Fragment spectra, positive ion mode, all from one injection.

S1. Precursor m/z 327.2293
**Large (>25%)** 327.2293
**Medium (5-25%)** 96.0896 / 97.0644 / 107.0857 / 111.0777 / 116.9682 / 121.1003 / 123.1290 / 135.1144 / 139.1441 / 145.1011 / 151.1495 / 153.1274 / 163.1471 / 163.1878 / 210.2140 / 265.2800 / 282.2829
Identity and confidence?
Tentative composition C20H32NaO2+. Retention time: 12.4 min.

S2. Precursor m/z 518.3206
**Large (>25%)** 104.1102 / 313.2723 [C19H37O3+] / 459.2460 [C21H41NaO7P+ (C3H9N lost)]
**Medium (5-25%)** 141.0971 / 146.9807 [C2H5NaO4P+] / 152.0495 [C11H6N+] / 184.0725 / 317.0909 / 327.1546 [C13H28O7P+] / 343.2352 [C17H37NaO3P+] / 389.1229 / 392.7271 / 456.7475 / 459.2974 / 460.2483 / 478.3394 / 501.3151 / 518.3181 [C24H50NNaO7P+ (precursor)]
Annotation?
Probably LPC 16:0, C24H50NO7P, as [M+Na]+. Confidence 0.74. Retention time: 9.2 min.

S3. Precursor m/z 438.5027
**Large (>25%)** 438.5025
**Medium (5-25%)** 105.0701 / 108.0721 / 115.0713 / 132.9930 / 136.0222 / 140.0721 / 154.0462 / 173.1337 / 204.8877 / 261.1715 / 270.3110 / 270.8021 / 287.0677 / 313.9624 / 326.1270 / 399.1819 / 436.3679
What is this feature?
Tentative composition C30H64N+. This scan alone may not settle the call. Retention time: 13.3 min.

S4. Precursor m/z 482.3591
**Large (>25%)** 104.1064 [C5H14NO+] / 124.9961 / 184.0727 [C5H15NO4P+] / 482.3602 [C24H53NO6P+ (precursor)]
**Medium (5-25%)** 166.0622 [C5H13NO3P+] / 166.0953 / 182.1539 [C11H20NO+] / 185.0709 / 205.1181 / 217.1582 [C15H21O+] / 226.1662 / 271.1984 / 278.1128 / 306.9856 / 308.2908 / 339.2899 [C21H39O3+] / 365.2073 / 425.3461
Annotation?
Probably LPC O-16:0, C24H52NO6P, as [M+H]+. This scan alone may not settle the call. Confidence 0.81. Retention time: 9.3 min.

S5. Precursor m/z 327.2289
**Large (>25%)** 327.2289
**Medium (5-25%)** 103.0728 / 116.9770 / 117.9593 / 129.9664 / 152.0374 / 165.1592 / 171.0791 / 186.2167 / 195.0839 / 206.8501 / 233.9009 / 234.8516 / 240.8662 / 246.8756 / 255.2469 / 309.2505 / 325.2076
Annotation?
Tentative composition C20H32NaO2+. This scan alone may not settle the call. Retention time: 12.7 min.

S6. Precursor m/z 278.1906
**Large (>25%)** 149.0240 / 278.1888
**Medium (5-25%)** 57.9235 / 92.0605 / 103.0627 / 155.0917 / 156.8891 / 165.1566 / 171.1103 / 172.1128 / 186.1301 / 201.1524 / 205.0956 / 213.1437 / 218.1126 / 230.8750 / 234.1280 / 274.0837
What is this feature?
Tentative composition C20H24N+. This scan alone may not settle the call. Some main peaks are unassigned, so the spectrum may be mixed. Retention time: 12.7 min.

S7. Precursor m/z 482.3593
**Large (>25%)** 104.1068 [C5H14NO+] / 124.9991 [C2H6O4P+] / 184.0733 [C5H15NO4P+] / 482.3633 [C24H53NO6P+ (precursor)]
**Medium (5-25%)** 105.1096 / 117.0693 [C9H9+] / 124.0859 / 140.0669 / 164.9267 / 166.0631 [C5H13NO3P+] / 185.0733 / 208.0266 / 288.9299 / 308.2934 / 341.2310 / 348.0169 / 465.3517 / 479.3222
Which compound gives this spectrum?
Probably LPC O-16:0, C24H52NO6P, as [M+H]+. This scan alone may not settle the call. Confidence 0.84. Retention time: 9.4 min.

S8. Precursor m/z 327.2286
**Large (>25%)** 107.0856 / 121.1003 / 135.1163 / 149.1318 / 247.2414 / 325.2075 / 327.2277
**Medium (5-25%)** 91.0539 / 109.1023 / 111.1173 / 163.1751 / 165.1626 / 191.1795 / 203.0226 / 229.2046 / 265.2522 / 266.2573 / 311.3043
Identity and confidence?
Tentative composition C20H32NaO2+. Retention time: 12.4 min.

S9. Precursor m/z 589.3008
**Large (>25%)** 180.1032 / 299.1378 [C17H19N2O3+]
**Medium (5-25%)** 121.0630 / 133.0596 [C4H9N2O3+] / 146.0990 / 181.1028 / 184.0934 / 195.0977 [C6H15N2O5+] / 291.2280 [C14H31N2O4+] / 300.1405 / 301.1522 [C17H21N2O3+] / 303.1704 [C17H23N2O3+] / 313.2146 [C21H29O2+] / 314.2127 / 340.2624 [C23H34NO+] / 343.1659 / 464.2205 [C31H30NO3+] / 544.4868
What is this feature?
Tentative composition C33H41N4O6+. Likely class: Tetrapyrroles and derivatives. Confidence 0.55. Retention time: 10.1 min.

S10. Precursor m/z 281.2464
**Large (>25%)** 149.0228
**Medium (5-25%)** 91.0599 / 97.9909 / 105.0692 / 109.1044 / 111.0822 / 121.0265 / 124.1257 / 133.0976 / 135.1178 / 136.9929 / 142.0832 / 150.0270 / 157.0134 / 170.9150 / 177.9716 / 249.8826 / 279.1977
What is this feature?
Ion formula C18H33O2+; adduct and structure open. This scan alone may not settle the call. Some main peaks are unassigned, so the spectrum may be mixed. Retention time: 10.5 min.

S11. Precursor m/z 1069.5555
**Large (>25%)** 145.0486 [C6H9O4+] / 423.3622 [C30H47O+] / 424.3641
**Medium (5-25%)** 101.0291 / 127.0389 [C6H7O3+] / 129.0520 / 141.0208 / 147.1161 [C11H15+] / 175.1494 / 177.1582 / 191.1805 / 203.1801 / 205.1626 / 217.1930 [C16H25+] / 219.2084 / 405.3447 / 441.3709 [C30H49O2+] / 567.3942
Best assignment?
Tentatively Soyasaponin bg, CC1=C(O)C(=O)CC(OC2CC(C)(C)CC3C4=CCC5C6(C)CCC(OC7OC(C(=O)O)C(O)C(O)C7OC7OC(CO)C(O)C(O)C7OC7OC(C)C(O)C(O)C7O)C(C)(CO)C6CCC5(C)C4(C)CCC23C)O1 or a related isomer (C54H84O21, [M+H]+). This scan alone may not settle the call. Confidence 0.69. Retention time: 7.8 min.
Structure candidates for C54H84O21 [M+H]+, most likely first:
Soyasaponin bg, CC1=C(O)C(=O)CC(OC2CC(C)(C)CC3C4=CCC5C6(C)CCC(OC7OC(C(=O)O)C(O)C(O)C7OC7OC(CO)C(O)C(O)C7OC7OC(C)C(O)C(O)C7O)C(C)(CO)C6CCC5(C)C4(C)CCC23C)O1, p=32%
not listed, p=68%

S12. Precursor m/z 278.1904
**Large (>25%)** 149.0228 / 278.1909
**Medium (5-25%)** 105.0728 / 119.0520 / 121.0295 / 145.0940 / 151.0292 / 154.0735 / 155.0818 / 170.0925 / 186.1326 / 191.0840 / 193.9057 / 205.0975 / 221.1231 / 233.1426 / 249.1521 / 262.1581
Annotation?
Tentative composition C20H24N+. This scan alone may not settle the call. Some main peaks are unassigned, so the spectrum may be mixed. Retention time: 13.6 min.

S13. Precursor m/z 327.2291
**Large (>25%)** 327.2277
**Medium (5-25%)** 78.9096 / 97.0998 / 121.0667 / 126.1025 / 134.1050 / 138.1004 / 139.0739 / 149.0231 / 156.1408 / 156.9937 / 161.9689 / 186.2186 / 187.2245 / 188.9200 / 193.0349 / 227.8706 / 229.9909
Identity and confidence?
Tentative composition C20H32NaO2+. This scan alone may not settle the call. Retention time: 10.5 min.

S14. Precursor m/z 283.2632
**Large (>25%)** 93.0694 [C7H9+] / 97.0658 / 107.0856 [C8H11+] / 121.1007 [C9H13+] / 125.0948 [C8H13O+] / 135.1165 [C10H15+] / 139.1118 [C9H15O+] / 149.1326 [C11H17+] / 153.1295 / 163.1472 / 191.1783 / 247.2408 [C18H31+ (2 H2O lost)]
**Medium (5-25%)** 97.1014 [C7H13+] / 109.1002 [C8H13+] / 111.0794 [C7H11O+] / 111.1175 / 122.1026 / 167.1429 [C11H19O+]
What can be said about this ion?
C18H35O2+; most likely C18H34O2 as [M+H]+. No structure assigned. Confidence 0.85. Retention time: 10.3 min.

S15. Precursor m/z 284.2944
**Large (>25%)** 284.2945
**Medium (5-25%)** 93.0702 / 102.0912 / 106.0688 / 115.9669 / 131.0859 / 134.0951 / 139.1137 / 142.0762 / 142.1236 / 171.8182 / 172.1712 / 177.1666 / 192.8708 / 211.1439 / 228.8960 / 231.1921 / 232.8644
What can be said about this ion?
Ion formula C18H38NO+; adduct and structure open. Some main peaks are unassigned, so the spectrum may be mixed. Retention time: 12.5 min.

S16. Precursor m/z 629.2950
**Large (>25%)** 299.1370 [C17H19N2O3+] / 341.1472 [C19H21N2O4+] / 365.1338 [C17H21N2O7+] / 629.2961 [C35H41N4O7+ (precursor)]
**Medium (5-25%)** 240.1321 [C11H18N3O3+] / 287.1316 / 297.1583 [C18H21N2O2+] / 298.1615 [C10H24N3O7+] / 330.1248 [C25H16N+] / 330.2644 / 342.1551 [C16H24NO7+] / 347.1255 [C22H19O4+] / 438.0676 / 506.1966 [C32H28NO5+] / 513.2441 [C27H35N3O7+•] / 567.2947 [C34H39N4O4+ (CH2O3 lost)] / 585.3018 [C34H41N4O5+ (CO2 lost)] / 590.8122
Identity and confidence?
Tentative composition C35H41N4O7+. This scan alone may not settle the call. Confidence 0.79. Retention time: 7.5 min.

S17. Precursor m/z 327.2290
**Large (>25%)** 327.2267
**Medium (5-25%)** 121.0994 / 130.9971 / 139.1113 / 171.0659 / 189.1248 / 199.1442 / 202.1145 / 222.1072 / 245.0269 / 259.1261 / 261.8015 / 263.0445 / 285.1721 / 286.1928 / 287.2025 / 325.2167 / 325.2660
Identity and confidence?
Tentative composition C20H32NaO2+. Retention time: 11.2 min.

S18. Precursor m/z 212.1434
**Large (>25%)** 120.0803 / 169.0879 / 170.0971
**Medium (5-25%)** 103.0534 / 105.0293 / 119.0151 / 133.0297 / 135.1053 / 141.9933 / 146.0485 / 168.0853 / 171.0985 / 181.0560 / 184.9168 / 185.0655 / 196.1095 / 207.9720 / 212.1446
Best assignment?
C15H18N+; most likely C15H17N as [M+H]+. No structure assigned. Retention time: 10.0 min.

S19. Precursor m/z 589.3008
**Large (>25%)** 180.1031 / 299.1383 [C17H19N2O3+] / 300.1426 / 301.1530 [C17H21N2O3+] / 303.1697 [C17H23N2O3+]
**Medium (5-25%)** 132.0001 / 181.1069 / 187.1427 [C9H19N2O2+] / 226.1095 / 277.0601 [C16H9N2O3+] / 317.2135 [C23H27N+•] / 343.1624 [C19H23N2O4+] / 344.1679 / 393.0658 / 450.2456 / 464.2186 / 465.2072 / 577.1566
What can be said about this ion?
Tentative composition C33H41N4O6+. Likely class: Tetrapyrroles and derivatives. Confidence 0.55. Retention time: 9.5 min.

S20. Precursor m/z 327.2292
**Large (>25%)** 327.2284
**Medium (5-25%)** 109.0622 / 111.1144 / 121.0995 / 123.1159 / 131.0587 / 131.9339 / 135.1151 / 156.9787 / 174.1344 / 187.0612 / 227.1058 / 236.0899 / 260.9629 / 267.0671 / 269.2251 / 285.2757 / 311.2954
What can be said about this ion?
Tentative composition C20H32NaO2+. This scan alone may not settle the call. Retention time: 11.0 min.

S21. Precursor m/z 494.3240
**Large (>25%)** 184.0729 [C5H15NO4P+]
**Medium (5-25%)** 144.9887 [CH6O6P+] / 163.0787 / 165.0856 / 179.0730 [C13H9N+•] / 185.0821 [C12H11NO+•] / 185.1338 / 190.1706 / 203.0455 [C8H12O4P+] / 245.1982 / 267.1378 [C18H19O2+] / 287.0815 / 333.2155 / 395.2220 / 406.2065 / 431.2546 [C22H40O6P+ (C2H9NO lost)] / 449.2573 / 451.2779 [C22H44O7P+ (C2H5N lost)]
Best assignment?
Tentative composition C24H49NO7P+. Likely class: Glycerophospholipids. Confidence 0.80. Retention time: 8.4 min.

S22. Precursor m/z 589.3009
**Large (>25%)** 180.1011 [C10H14NO2+] / 299.1372 [C17H19N2O3+] / 301.1543 [C17H21N2O3+]
**Medium (5-25%)** 293.2068 [C13H29N2O5+] / 300.1421 / 302.1564 / 303.1700 [C17H23N2O3+] / 321.2374 / 466.2329 [C26H32N3O5+]
**Small (<5%)** 124.0766 / 181.1040 / 273.1598 / 304.1733 / 343.1618 / 464.2168 / 467.2380
Annotation?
C33H41N4O6+; most likely C33H40N4O6 as [M+H]+. No structure assigned. Likely class: Tetrapyrroles and derivatives. Confidence 0.94. Retention time: 9.6 min.
Structure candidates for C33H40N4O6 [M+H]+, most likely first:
C=CC1=C(C)C(Cc2[nH]c(Cc3[nH]c(CC4NC(=O)C(C)=C4C=C)c(C)c3CCC(=O)O)c(CCC(=O)O)c2C)NC1=O, p=30%
C=CC1=C(C)C(Cc2[nH]c(Cc3[nH]c(CC4NC(=O)C(C=C)=C4C)c(C)c3CCC(=O)O)c(CCC(=O)O)c2C)NC1=O (in silico), p=3%
not listed, p=67%

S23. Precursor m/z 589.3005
**Large (>25%)** 301.1526 [C17H21N2O3+]
**Medium (5-25%)** 236.2353 [C16H30N+] / 242.1479 [C11H20N3O3+] / 273.1516 / 288.1474 [C19H18N3+] / 299.1427 [C22H19O+] / 300.1403 / 302.1578 / 303.1651 [C12H23N4O5+] / 343.1689 [C24H23O2+] / 344.1627 [C23H22NO2+] / 464.2185 / 587.4125
**Small (<5%)** 273.0248 / 273.1246 / 300.9453 / 363.1666 / 589.2956 [C33H41N4O6+ (precursor)]
What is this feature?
C33H41N4O6+; most likely C33H40N4O6 as [M+H]+. No structure assigned. This scan alone may not settle the call. Confidence 0.72. Retention time: 13.4 min.
Structure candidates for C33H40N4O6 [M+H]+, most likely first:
CCC1=C(C)C(=Cc2[nH]c(Cc3[nH]c(C=C4NC(=O)C(CC)=C4C)c(C)c3CCC(=O)O)c(CCC(=O)O)c2C)NC1=O, p=18%
CCC1=C(C)C(=Cc2[nH]c(Cc3[nH]c(C=C4NC(=O)C(C)=C4CC)c(C)c3CCC(=O)O)c(CCC(=O)O)c2C)NC1=O, p=14%
CCC1=C(C)C(=O)N=C1Cc1[nH]c(Cc2[nH]c(CC3=NC(=O)C(C)=C3CC)c(C)c2CCC(=O)O)c(CCC(=O)O)c1C, p=5%
CCC1=C(C)C(=O)NC1=Cc1[nH]c(Cc2[nH]c(CC3=NC(=O)C(C)=C3CC)c(CCC(=O)O)c2C)c(C)c1CCC(=O)O, p=3%
not listed, p=60%

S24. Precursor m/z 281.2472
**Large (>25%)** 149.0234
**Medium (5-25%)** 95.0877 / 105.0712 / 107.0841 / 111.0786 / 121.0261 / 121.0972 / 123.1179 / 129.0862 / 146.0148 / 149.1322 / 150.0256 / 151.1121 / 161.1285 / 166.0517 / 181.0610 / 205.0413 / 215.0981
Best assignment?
Ion formula C18H33O2+; adduct and structure open. This scan alone may not settle the call. Some main peaks are unassigned, so the spectrum may be mixed. Retention time: 10.6 min.

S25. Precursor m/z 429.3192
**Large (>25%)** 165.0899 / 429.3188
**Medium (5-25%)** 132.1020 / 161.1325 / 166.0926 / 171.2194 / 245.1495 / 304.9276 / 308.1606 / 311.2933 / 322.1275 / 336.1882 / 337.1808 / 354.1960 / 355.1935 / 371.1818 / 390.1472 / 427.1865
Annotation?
Small ions: 161.1325 C12H17+, 132.1020 C6H14NO2+. Retention time: 10.4 min.

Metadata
Organisms in the study include: Homo sapiens, Rattus norvegicus
Acquired on: maXis
Preparation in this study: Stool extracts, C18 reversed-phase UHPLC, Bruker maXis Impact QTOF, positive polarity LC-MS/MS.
Run details: material: stool; method: C18 RP-UHPLC, positive mode, Bruker maXis Impact
Dataset: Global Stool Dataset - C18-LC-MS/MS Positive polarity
Tags: Stool
